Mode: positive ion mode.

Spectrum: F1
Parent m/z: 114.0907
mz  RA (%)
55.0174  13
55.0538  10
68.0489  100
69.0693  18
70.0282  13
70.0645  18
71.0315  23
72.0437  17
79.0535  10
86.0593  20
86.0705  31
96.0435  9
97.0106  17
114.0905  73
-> C6H12NO+; most likely C6H11NO as [M+H]+. No structure assigned. (p = 0.72). RT = 176 s.
Peak formulas, by exact mass: 55.0174 = C3H3O+; 55.0538 = C4H7+; 68.0489 = C4H6N+; 69.0693 = C5H9+; 70.0282 = C3H4NO+; 70.0645 = C4H8N+; 72.0437 = C3H6NO+; 79.0535 = C6H7+; 86.0593 = C4H8NO+; 114.0905 = C6H12NO+ (precursor)
Structure candidates for C6H11NO [M+H]+, most likely first: Caprolactam, OC1=NCCCCC1 0.33; 2-imino-4-methylpentanal, CC(C)CC(=N)C=O 0.05; 2-iminohexanal, CCCCC(=N)C=O 0.05; something else 0.57

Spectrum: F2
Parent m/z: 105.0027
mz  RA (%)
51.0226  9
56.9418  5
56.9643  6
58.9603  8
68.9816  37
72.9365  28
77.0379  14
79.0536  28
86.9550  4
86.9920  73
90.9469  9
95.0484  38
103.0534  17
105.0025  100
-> Neutral losses: H2O to 86.9920, 2 H2O to 68.9816, C2H6O to 58.9603. Formula: undetermined. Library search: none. RT = 176 s

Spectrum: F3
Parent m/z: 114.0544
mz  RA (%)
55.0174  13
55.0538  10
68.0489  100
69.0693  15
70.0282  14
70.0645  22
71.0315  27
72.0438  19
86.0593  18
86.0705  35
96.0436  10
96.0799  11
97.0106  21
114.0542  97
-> C5H8NO2+; most likely C5H7NO2 as [M+H]+. No structure assigned. (p = 0.87). RT = 176 s.
Peak formulas, by exact mass: 55.0174 = C3H3O+; 55.0538 = C4H7+; 68.0489 = C4H6N+; 70.0282 = C3H4NO+; 70.0645 = C4H8N+; 72.0438 = C3H6NO+; 86.0593 = C4H8NO+; 96.0436 = C5H6NO+; 114.0542 = C5H8NO2+ (precursor)

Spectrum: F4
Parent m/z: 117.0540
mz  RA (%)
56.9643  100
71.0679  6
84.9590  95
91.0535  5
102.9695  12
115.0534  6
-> Ion formula probably C5H9O3+. The call may need more than this one scan. Much of the strong signal is not assigned to this ion. RT = 176 s

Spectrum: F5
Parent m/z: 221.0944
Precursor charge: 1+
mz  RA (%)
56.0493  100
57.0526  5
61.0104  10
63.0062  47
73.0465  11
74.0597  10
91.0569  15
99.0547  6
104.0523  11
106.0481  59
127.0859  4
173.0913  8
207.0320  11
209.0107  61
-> The ion is C8H17N2O3S+. This scan alone may not settle the call. Much of the strong signal is not assigned to this ion. RT = 176 s

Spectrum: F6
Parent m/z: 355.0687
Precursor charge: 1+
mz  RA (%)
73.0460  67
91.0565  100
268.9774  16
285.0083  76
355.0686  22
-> Reads as siloxane background ion. (p = 0.95). RT = 177 s

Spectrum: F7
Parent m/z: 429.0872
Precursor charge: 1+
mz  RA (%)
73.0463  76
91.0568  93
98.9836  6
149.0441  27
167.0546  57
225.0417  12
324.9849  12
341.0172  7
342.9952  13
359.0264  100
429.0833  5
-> Reads as siloxane background ion. (p = 0.95). RT = 177 s

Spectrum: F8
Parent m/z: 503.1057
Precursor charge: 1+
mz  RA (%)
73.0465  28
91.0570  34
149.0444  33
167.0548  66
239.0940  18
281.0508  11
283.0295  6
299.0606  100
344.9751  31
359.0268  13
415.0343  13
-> Small ions: 167.0548 C6H7N4O2+, 149.0444 C6H5N4O+. Formula: undetermined. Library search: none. RT = 177 s

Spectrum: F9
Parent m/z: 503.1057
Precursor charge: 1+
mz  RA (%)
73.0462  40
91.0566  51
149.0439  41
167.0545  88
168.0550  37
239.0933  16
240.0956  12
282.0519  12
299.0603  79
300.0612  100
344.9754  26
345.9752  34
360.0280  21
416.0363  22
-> Reads as siloxane background ion. (p = 0.95). RT = 177 s

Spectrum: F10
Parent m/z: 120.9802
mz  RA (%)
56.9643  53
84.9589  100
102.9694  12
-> Likely calcium adduct ion: CaCH5O4+. (p = 0.56). RT = 178 s

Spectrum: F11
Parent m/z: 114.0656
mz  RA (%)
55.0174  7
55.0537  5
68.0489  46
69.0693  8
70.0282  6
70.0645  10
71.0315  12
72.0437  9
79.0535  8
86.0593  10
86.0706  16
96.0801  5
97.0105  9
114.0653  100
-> C4H8N3O+; most likely C4H7N3O as [M+H]+. No structure assigned. RT = 178 s

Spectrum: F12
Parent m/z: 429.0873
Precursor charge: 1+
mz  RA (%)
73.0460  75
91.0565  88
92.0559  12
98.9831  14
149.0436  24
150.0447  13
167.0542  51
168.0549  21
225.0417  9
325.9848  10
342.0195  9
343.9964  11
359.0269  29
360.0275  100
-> Reads as siloxane background ion. This scan alone may not settle the call. (p = 0.93). RT = 178 s

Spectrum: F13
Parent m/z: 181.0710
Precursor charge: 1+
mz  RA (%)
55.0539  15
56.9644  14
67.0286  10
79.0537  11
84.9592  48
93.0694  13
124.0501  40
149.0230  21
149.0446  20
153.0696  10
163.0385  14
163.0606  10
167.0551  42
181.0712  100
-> C7H9N4O2+; most likely C7H8N4O2 as [M+H]+. No structure assigned. Class: Imidazopyrimidines. (p = 0.73). RT = 178 s.
Peak formulas, by exact mass: 55.0539 = C4H7+; 67.0286 = C3H3N2+; 124.0501 = C5H6N3O+; 149.0446 = C6H5N4O+; 163.0606 = C7H7N4O+; 167.0551 = C6H7N4O2+; 181.0712 = C7H9N4O2+ (precursor)
Structure candidates for C7H8N4O2 [M+H]+, most likely first: Paraxanthine, Cn1c(O)nc2ncn(C)c2c1=O 0.22; Theophylline, Cn1c(=O)c2[nH]cnc2n(C)c1=O 0.15; Theobromine, Cn1cnc2c1c(=O)[nH]c(=O)n2C 0.05; something else 0.58

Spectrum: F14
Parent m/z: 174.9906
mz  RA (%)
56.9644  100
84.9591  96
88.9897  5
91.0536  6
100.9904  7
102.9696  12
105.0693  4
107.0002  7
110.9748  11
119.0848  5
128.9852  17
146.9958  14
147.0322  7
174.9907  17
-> Likely calcium adduct ion: CaC4H7O5+. (p = 0.93). RT = 179 s

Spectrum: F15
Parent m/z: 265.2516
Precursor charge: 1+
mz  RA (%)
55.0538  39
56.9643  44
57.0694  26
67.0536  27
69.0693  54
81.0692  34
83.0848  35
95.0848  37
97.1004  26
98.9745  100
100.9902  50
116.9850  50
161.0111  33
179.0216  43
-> Ion formula probably C18H33O+. Much of the strong signal is not assigned to this ion. RT = 179 s

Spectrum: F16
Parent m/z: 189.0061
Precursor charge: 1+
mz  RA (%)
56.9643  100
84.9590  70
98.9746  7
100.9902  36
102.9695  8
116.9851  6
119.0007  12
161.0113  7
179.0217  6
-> Likely calcium adduct ion: CaC5H9O5+. (p = 0.97). RT = 179 s

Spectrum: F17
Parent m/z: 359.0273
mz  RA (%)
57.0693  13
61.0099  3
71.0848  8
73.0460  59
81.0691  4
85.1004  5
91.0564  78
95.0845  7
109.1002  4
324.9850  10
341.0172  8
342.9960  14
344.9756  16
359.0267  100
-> Small ions: 109.1002 C8H13+, 95.0845 C7H11+, 85.1004 C6H13+, 71.0848 C5H11+, 57.0693 C4H9+. Formula: undetermined. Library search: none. RT = 179 s

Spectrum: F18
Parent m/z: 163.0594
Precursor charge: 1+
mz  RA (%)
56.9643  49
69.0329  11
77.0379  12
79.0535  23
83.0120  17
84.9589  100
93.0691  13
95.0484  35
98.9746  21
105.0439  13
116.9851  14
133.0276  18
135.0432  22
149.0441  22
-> Ion formula probably C6H11O5+. Much of the strong signal is not assigned to this ion. RT = 180 s

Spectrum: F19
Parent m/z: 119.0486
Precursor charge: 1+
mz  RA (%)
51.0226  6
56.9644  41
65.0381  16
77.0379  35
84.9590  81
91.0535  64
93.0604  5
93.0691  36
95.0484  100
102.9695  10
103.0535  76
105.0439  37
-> The ion is C8H7O+. May be an in-source fragment. RT = 182 s

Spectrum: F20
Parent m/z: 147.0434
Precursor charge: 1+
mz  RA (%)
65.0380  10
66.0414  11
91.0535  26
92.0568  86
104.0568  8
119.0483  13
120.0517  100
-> The ion is C9H7O2+. This scan alone may not settle the call. Much of the strong signal is not assigned to this ion. RT = 182 s

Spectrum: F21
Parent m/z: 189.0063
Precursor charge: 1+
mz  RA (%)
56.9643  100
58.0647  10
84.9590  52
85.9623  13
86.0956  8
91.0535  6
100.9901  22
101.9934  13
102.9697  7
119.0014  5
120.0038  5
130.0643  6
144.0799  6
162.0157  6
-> Likely calcium adduct ion: CaC5H9O5+. (p = 0.97). RT = 182 s

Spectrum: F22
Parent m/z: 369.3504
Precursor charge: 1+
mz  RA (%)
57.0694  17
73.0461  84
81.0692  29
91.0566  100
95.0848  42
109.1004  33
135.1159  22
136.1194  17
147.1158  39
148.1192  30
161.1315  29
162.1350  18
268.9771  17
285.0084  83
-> The ion is C27H45+. This scan alone may not settle the call. Much of the strong signal is not assigned to this ion. RT = 183 s

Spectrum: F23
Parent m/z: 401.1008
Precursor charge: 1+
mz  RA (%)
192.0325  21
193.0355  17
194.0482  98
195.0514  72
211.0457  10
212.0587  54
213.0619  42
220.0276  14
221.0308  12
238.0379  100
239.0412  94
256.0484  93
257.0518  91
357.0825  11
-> Likely calcium adduct ion: CaC18H21N2O6+. (p = 0.50). RT = 183 s

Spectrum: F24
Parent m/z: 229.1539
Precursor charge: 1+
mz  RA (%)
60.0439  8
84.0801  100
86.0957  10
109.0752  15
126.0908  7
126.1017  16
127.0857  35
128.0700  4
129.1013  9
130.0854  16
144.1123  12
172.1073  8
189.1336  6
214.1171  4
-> The ion is C11H21N2O3+. This scan alone may not settle the call. (p = 0.93). RT = 184 s.
Peak formulas, by exact mass: 60.0439 = C2H6NO+; 84.0801 = C5H10N+; 86.0957 = C5H12N+; 109.0752 = C6H9N2+; 126.0908 = C7H12NO+; 127.0857 = C6H11N2O+; 128.0700 = C6H10NO2+; 129.1013 = C6H13N2O+; 130.0854 = C6H12NO2+
Structure candidates for C11H20N2O3 [M]+, most likely first: Tmap, CC(C(=O)N1CCCC1C(=O)[O-])[N+](C)(C)C 0.30; something else 0.70

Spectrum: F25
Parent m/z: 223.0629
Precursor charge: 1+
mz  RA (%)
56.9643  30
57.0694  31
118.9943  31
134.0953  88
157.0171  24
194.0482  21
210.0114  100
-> Small ions: 134.0953 C9H12N+, 57.0694 C4H9+. Formula: undetermined. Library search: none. RT = 184 s

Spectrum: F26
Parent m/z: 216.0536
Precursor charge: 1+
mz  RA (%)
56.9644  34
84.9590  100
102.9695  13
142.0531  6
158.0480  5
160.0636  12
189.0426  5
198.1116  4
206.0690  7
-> Likely calcium adduct ion: CaC7H14NO4+. (p = 0.66). RT = 184 s

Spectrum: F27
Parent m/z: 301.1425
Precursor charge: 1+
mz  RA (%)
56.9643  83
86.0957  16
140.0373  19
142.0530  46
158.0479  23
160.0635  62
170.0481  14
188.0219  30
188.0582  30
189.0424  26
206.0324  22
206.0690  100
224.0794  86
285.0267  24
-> Likely calcium adduct ion: CaC12H25N2O4+. (p = 0.64). RT = 185 s

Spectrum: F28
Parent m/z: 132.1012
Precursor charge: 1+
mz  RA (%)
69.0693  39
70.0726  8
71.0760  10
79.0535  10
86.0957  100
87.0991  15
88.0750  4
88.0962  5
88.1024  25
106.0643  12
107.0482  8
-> Tentatively Isoleucine, CCC(C)C(N)C(=O)O or a related isomer (C6H13NO2, [M+H]+). Class: Carboxylic acids and derivatives. (p = 0.61). RT = 185 s.
Peak formulas, by exact mass: 69.0693 = C5H9+; 79.0535 = C6H7+; 86.0957 = C5H12N+; 88.0750 = C4H10NO+
Structure candidates for C6H13NO2 [M+H]+, most likely first: Isoleucine, CCC(C)C(N)C(=O)O 0.61; Leucine, CC(C)CC(N)C(=O)O 0.07; something else 0.32

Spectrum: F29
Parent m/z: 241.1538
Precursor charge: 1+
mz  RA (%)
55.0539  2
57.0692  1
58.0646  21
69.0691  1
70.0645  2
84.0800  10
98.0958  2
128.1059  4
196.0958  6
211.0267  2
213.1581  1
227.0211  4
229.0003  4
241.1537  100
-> Tentatively Ethamivan, CCN(CC)C(=O)c1ccc(O)c(OC)c1 (C12H17NO3, [M+NH4]+). (p = 0.58). RT = 185 s.
Peak formulas, by exact mass: 55.0539 = C4H7+; 57.0692 = C4H9+; 58.0646 = C3H8N+; 69.0691 = C5H9+; 70.0645 = C4H8N+; 84.0800 = C5H10N+; 98.0958 = C6H12N+; 128.1059 = C7H14NO+; 196.0958 = C10H14NO3+; 213.1581 = C11H21N2O2+; 241.1537 = C12H21N2O3+ (precursor)
Structure candidates for C12H17NO3 [M+NH4]+, most likely first: Ethamivan, CCN(CC)C(=O)c1ccc(O)c(OC)c1 0.58; something else 0.42

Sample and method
Organism or sample type: Homo sapiens
MS platform: Orbitrap Fusion Lumos
Study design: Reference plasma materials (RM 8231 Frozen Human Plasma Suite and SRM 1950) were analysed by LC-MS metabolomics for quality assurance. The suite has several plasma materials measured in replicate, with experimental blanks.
Material: plasma (NIST RM 8231 suite)
Group: suite 3 material B
Extract: cold ethanol protein precipitation
Method: C18 HSS T3, positive mode
Data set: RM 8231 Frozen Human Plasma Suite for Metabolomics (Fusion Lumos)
